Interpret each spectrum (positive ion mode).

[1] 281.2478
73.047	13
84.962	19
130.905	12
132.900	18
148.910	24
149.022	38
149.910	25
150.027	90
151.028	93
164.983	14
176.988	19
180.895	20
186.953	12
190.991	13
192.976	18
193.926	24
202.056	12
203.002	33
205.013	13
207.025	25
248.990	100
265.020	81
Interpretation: Ion formula probably C18H33O2+. The call may need more than this one scan. Some main peaks are unassigned, so the spectrum may be mixed. Eluted at 0.2 min.

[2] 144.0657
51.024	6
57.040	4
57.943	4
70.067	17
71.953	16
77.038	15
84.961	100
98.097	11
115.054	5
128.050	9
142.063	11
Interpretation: Losses from the precursor: C2H2O3 to 70.067. By mass alone: 77.038 C6H5+, 51.024 C4H3+. Eluted at 0.2 min.

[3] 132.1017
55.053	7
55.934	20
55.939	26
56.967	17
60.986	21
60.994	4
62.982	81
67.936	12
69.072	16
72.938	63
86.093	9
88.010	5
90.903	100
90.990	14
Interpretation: The ion is C6H14NO2+. Some main peaks are unassigned, so the spectrum may be mixed. Eluted at 0.2 min.

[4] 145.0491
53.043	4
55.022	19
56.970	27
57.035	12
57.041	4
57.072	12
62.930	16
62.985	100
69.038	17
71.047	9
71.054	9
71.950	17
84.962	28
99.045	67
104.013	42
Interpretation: Ion formula probably C6H9O4+. Some main peaks are unassigned, so the spectrum may be mixed. Eluted at 0.2 min.

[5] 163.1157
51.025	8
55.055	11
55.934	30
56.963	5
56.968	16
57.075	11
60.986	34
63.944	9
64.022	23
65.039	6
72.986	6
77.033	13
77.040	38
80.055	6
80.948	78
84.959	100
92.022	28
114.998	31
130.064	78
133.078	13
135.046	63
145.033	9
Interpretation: No confident match or formula. Eluted at 0.2 min.

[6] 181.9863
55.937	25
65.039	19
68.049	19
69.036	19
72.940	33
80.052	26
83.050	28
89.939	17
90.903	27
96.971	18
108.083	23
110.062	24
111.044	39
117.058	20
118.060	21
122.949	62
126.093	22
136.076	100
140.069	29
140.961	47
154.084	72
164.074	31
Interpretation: Unassigned. Eluted at 0.7 min.

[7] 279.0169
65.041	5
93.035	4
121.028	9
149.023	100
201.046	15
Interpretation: Tentative formulas, best first: C9H11O8S+ (65% of fragment height). Eluted at 0.7 min.

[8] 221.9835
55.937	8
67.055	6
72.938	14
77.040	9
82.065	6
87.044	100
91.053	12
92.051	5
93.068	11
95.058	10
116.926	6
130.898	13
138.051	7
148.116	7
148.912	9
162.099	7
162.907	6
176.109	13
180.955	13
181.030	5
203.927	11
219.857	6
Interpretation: No annotation. Eluted at 0.7 min.

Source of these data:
Source given for the study: vinegar
Acquired on: Agilent 5977B,  TripleTOF5600
Material: commercial vinegar
Project: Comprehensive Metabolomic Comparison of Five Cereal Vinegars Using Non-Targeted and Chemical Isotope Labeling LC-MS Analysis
